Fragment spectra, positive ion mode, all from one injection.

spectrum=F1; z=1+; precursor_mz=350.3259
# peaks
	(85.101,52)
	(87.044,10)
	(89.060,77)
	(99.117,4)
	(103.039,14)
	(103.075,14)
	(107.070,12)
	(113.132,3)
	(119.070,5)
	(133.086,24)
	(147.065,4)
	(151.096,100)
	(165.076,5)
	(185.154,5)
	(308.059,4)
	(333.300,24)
Tentatively 2-[2-(2-tridecoxyethoxy)ethoxy]ethanol, CCCCCCCCCCCCCOCCOCCOCCO or a related isomer (C19H40O4, [M+NH4]+). Likely class: Organooxygen compounds. Eluted at 5.8 min.
Possible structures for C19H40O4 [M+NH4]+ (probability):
  0.56 2-[2-(2-tridecoxyethoxy)ethoxy]ethanol, CCCCCCCCCCCCCOCCOCCOCCO
  0.44 not listed
Fragment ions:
  333.300: C19H41O4+ (NH3 lost)
  185.154: C11H21O2+
  151.096: C6H15O4+
  119.070: C5H11O3+
  107.070: C4H11O3+
  103.075: C5H11O2+
  103.039: C4H7O3+
  99.117: C7H15+
  87.044: C4H7O2+
  85.101: C6H13+

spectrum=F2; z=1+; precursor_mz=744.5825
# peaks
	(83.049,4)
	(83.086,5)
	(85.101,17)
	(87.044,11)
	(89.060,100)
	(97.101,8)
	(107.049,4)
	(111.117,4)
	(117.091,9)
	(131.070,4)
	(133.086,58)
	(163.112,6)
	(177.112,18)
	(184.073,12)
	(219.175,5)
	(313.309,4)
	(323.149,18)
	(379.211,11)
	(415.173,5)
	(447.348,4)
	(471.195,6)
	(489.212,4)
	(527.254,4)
Tentatively CCCCCCCCCCCCCCCCOCCOCCOCCOCCOCCOCCOCCOCCOCCOCCOCCO or a related isomer (C38H78O12, [M+NH4]+). Likely class: Organooxygen compounds. Eluted at 6.9 min.
Possible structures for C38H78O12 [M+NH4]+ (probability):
  0.60 CCCCCCCCCCCCCCCCOCCOCCOCCOCCOCCOCCOCCOCCOCCOCCOCCO
  0.40 not listed
Fragment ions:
  379.211: C21H31O6+
  323.149: C17H23O6+
  219.175: C15H23O+
  184.073: C9H12O4+•
  177.112: C8H17O4+
  163.112: C11H15O+
  133.086: C6H13O3+
  117.091: C6H13O2+
  97.101: C7H13+
  89.060: C4H9O2+
  87.044: C4H7O2+
  85.101: C6H13+
  83.086: C6H11+

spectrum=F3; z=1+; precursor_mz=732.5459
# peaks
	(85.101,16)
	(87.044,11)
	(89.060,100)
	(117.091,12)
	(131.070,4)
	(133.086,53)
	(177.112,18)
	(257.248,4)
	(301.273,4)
Tentatively CCCCCCCCCCCCOCCOCCOCCOCCOCCOCCOCCOCCOCCOCCOCCOCCO or a related isomer (C36H74O13, [M+NH4]+). Likely class: Organooxygen compounds. Eluted at 5.7 min.
Possible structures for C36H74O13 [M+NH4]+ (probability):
  0.55 CCCCCCCCCCCCOCCOCCOCCOCCOCCOCCOCCOCCOCCOCCOCCOCCO
  0.45 not listed
Fragment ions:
  177.112: C8H17O4+
  133.086: C6H13O3+
  117.091: C6H13O2+
  89.060: C4H9O2+
  87.044: C4H7O2+
  85.101: C6H13+

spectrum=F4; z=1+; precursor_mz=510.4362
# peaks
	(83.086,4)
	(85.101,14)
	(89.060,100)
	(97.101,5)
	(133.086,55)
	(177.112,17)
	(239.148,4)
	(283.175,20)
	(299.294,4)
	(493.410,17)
Tentatively CCCCCCCCCCCCCCCOCCOCCOCCOCCOCCOCCO or a related isomer (C27H56O7, [M+NH4]+). Likely class: Organooxygen compounds. Eluted at 6.7 min.
Possible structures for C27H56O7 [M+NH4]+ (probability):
  0.51 CCCCCCCCCCCCCCCOCCOCCOCCOCCOCCOCCO
  0.49 not listed
Fragment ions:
  493.410: C27H57O7+ (NH3 lost)
  283.175: C12H27O7+
  97.101: C7H13+
  85.101: C6H13+

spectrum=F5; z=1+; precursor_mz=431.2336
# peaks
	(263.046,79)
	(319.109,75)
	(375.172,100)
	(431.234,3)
Mass differences fit C4H8 to 375.172. Candidate ion formulas, none certain: C25H36O4P+ (100% of fragment height). Eluted at 6.1 min.

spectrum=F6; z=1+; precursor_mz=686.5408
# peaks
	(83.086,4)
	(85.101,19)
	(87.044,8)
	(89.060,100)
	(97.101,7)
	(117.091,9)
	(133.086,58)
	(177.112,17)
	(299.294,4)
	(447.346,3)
Tentatively CCCCCCCCCCCCCCCOCCOCCOCCOCCOCCOCCOCCOCCOCCOCCO or a related isomer (C35H72O11, [M+NH4]+). Likely class: Organooxygen compounds. Eluted at 6.6 min.
Possible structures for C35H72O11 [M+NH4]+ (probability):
  0.63 CCCCCCCCCCCCCCCOCCOCCOCCOCCOCCOCCOCCOCCOCCOCCO
  0.37 not listed
Fragment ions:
  299.294: C19H39O2+
  177.112: C8H17O4+
  133.086: C6H13O3+
  117.091: C6H13O2+
  97.101: C7H13+
  89.060: C4H9O2+
  87.044: C4H7O2+
  85.101: C6H13+

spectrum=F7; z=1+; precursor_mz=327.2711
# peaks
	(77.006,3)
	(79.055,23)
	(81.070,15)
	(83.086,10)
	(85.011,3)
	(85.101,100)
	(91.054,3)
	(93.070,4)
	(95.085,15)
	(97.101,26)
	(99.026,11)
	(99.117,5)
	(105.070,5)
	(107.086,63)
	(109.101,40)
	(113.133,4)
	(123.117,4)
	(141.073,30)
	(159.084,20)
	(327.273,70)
By mass alone: 109.101 C8H13+, 107.086 C8H11+, 99.117 C7H15+, 97.101 C7H13+, 95.085 C7H11+, 85.101 C6H13+, 83.086 C6H11+, 81.070 C6H9+, 79.055 C6H7+. Candidate ion formulas, none certain: C20H39OS+ (100% of fragment height). Eluted at 6.4 min.

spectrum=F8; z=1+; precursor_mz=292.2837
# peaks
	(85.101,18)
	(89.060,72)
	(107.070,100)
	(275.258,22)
Tentatively 2-(2-dodecoxyethoxy)ethanol, CCCCCCCCCCCCOCCOCCO or a related isomer (C16H34O3, [M+NH4]+). Likely class: Organooxygen compounds. Eluted at 5.8 min.
Possible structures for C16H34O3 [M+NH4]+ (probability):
  0.54 2-(2-dodecoxyethoxy)ethanol, CCCCCCCCCCCCOCCOCCO
  0.04 2-[2-(10-methylundecoxy)ethoxy]ethanol, CC(C)CCCCCCCCCOCCOCCO
  0.03 2-[2-(9-methylundecoxy)ethoxy]ethanol, CCC(C)CCCCCCCCOCCOCCO
  0.39 not listed
Fragment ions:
  275.258: C16H35O3+ (NH3 lost)
  107.070: C4H11O3+
  85.101: C6H13+

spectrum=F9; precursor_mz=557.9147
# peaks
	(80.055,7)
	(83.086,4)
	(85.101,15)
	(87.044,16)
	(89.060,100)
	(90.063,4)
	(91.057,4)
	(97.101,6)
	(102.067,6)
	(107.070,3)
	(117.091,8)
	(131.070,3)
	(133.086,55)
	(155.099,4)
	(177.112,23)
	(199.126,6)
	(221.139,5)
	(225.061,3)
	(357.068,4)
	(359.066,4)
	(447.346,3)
By mass alone: 133.086 C6H13O3+, 117.091 C6H13O2+, 97.101 C7H13+, 89.060 C4H9O2+, 87.044 C4H7O2+, 85.101 C6H13+. Often a marker: 133.086 (polyethylene glycol unit), 89.060 (polyethylene glycol unit); isomers are possible. Eluted at 6.7 min.

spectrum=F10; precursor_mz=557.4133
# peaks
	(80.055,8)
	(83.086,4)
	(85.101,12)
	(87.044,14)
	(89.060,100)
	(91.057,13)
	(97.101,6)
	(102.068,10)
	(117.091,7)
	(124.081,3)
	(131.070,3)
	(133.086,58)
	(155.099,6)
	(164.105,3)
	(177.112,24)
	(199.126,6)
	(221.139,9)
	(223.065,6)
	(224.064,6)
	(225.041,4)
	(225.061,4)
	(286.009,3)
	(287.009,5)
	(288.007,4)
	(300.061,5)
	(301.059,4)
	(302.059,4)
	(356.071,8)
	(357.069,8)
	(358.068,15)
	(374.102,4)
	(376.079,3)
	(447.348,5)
By mass alone: 133.086 C6H13O3+, 117.091 C6H13O2+, 97.101 C7H13+, 89.060 C4H9O2+, 87.044 C4H7O2+, 85.101 C6H13+. Often a marker: 133.086 (polyethylene glycol unit), 89.060 (polyethylene glycol unit); isomers are possible. Eluted at 6.7 min.

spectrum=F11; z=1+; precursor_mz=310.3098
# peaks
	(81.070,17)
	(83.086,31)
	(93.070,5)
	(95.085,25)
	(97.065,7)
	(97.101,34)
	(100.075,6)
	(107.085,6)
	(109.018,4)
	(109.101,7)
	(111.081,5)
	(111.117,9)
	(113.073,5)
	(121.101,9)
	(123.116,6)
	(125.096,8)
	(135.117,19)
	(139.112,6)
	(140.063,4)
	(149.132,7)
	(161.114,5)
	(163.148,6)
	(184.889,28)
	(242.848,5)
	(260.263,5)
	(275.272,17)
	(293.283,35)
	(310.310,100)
Likely formula C20H39NO ([M+H]+, ion C20H40NO+). Eluted at 6.9 min.
Fragment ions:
  310.310: C20H40NO+ precursor
  293.283: C20H37O+ (NH3 lost)
  275.272: C20H35+ (H2O + NH3 lost)
  163.148: C12H19+
  149.132: C11H17+
  139.112: C9H15O+
  135.117: C10H15+
  125.096: C8H13O+
  123.116: C9H15+
  121.101: C9H13+
  111.117: C8H15+
  111.081: C7H11O+
  109.101: C8H13+
  107.085: C8H11+
  100.075: C5H10NO+
  97.101: C7H13+
  97.065: C6H9O+
  95.085: C7H11+
  93.070: C7H9+
  83.086: C6H11+
  81.070: C6H9+

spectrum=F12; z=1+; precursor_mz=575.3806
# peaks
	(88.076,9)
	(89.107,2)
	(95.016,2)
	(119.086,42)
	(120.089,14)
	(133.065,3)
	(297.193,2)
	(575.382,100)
Likely Antioxidant 1024, CC(C)(C)c1cc(CCC(=O)NNC(=O)CCc2cc(C(C)(C)C)c(O)c(C(C)(C)C)c2)cc(C(C)(C)C)c1O (C34H52N2O4, [M+Na]+). Likely class: Benzene and substituted derivatives. This ion alone may not settle the call. Eluted at 6.0 min.
Fragment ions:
  575.382: C34H52N2NaO4+ precursor
  133.065: C9H9O+
  119.086: C9H11+
  89.107: C4H13N2+
  88.076: C4H10NO+

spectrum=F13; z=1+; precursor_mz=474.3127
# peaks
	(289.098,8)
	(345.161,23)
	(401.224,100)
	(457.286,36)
Ion formula probably C28H45NO3P+. This scan alone may not settle the call. Eluted at 7.0 min.
Fragment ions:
  457.286: C28H42O3P+ (NH3 lost)
  401.224: C24H34O3P+ (C4H11N lost)
  345.161: C20H26O3P+
  289.098: C16H18O3P+

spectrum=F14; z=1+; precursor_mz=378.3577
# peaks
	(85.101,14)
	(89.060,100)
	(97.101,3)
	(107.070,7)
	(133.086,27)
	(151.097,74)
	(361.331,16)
Tentatively 2-[2-(2-pentadecoxyethoxy)ethoxy]ethanol, CCCCCCCCCCCCCCCOCCOCCOCCO or a related isomer (C21H44O4, [M+NH4]+). Likely class: Organooxygen compounds. Eluted at 6.7 min.
Possible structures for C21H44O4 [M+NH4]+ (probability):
  0.66 2-[2-(2-pentadecoxyethoxy)ethoxy]ethanol, CCCCCCCCCCCCCCCOCCOCCOCCO
  0.34 not listed
Fragment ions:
  361.331: C21H45O4+ (NH3 lost)
  151.097: C6H15O4+
  107.070: C4H11O3+
  85.101: C6H13+

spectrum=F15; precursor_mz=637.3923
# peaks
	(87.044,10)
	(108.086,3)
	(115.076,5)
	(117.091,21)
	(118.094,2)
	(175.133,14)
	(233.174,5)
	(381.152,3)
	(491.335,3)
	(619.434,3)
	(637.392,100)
Mass differences fit C6H10O4 to 491.335. Candidate ion formulas, none certain: C35H57O10+ (73% of fragment height). Top candidate: [M+H]+ of C35H56O10. Under C35H57O10+: peaks explained: 491.335 C29H47O6+, 233.174 C12H25O4+, 175.133 C9H19O3+, 117.091 C6H13O2+, 115.076 C6H11O2+, 87.044 C4H7O2+. Eluted at 6.8 min.

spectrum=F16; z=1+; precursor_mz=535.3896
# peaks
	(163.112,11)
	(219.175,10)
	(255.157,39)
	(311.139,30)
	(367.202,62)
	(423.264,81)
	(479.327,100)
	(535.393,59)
Mass differences fit C4H8 to 479.327. By mass alone: 163.112 C11H15O+. Eluted at 6.8 min.

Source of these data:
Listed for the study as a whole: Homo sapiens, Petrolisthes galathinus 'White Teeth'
Instrument: Q Exactive
Study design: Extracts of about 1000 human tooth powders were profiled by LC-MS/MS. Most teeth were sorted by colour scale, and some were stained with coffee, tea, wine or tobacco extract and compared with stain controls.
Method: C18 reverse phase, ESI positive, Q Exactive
Extract: methanol-water (1:1)
Data set: phase2 1000 teeth
Repository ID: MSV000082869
